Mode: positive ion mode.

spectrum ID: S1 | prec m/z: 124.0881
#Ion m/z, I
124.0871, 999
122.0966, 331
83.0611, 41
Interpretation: Best ion formula, uncertain: C6H10N3+. Retention 19.7 min.

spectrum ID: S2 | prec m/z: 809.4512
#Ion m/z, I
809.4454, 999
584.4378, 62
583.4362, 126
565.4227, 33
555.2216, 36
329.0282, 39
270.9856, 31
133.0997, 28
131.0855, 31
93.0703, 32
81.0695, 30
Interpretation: Fragments with one fitting formula: 131.0855 C10H11+, 93.0703 C7H9+, 81.0695 C6H9+. No confident formula. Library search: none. Retention 20.1 min.

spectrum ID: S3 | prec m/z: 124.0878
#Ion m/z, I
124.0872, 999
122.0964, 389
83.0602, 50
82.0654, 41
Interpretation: Best ion formula, uncertain: C6H10N3+. Retention 20.1 min.

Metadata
Source: Pseudo-nitzschia multistriata
Acquired on: Bruker Daltonics maXis series
Material: cell pellet endo-metabolites
Medium: artificial sea water
Study: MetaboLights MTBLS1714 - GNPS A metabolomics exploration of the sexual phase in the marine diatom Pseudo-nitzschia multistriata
